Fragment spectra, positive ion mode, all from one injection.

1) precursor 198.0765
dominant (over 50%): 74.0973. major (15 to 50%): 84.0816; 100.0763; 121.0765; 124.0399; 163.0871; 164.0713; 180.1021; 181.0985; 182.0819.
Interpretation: Ion C9H12NO4+, likely [M+H]+ of C9H11NO4; structure open. tR 297 s.
Assigned peaks: m/z 84.0816 C5H10N+ (loss of C4H2O4); m/z 100.0763 C5H10NO+ (loss of C4H2O3); m/z 124.0399 C6H6NO2+ (loss of C3H6O2)

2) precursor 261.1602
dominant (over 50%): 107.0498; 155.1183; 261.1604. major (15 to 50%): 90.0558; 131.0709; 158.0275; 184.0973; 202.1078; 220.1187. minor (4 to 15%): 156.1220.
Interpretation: Ion C15H21N2O2+, likely [M+H]+ of C15H20N2O2; structure open. tR 298 s.
Assigned peaks: m/z 90.0558 C3H8NO2+ (loss of C12H13N); m/z 107.0498 C7H7O+ (loss of C8H14N2O); m/z 155.1183 C8H15N2O+ (loss of C7H6O); m/z 261.1604 C15H21N2O2+ (precursor)

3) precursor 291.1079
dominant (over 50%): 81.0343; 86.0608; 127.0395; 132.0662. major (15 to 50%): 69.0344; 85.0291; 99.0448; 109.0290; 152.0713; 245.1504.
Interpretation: Ion formula probably C12H19O8+. The call may need more than this one scan. tR 298 s.
Possible structures for C12H20O9 [M+H-H2O]+ (probability): CC(C)OC1OC(COC(=O)CC(=O)O)C(O)C(O)C1O (in silico), p=0.10; other, p=0.90
Assigned peaks: m/z 69.0344 C4H5O+; m/z 81.0343 C5H5O+; m/z 85.0291 C4H5O2+; m/z 99.0448 C5H7O2+ (loss of C7H12O6); m/z 109.0290 C6H5O2+ (loss of C6H14O6); m/z 127.0395 C6H7O3+ (loss of C6H12O5)

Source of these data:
Organism: Cyrtopodium glutiniferum
Mass spectrometer: Q Exactive Plus
Preparation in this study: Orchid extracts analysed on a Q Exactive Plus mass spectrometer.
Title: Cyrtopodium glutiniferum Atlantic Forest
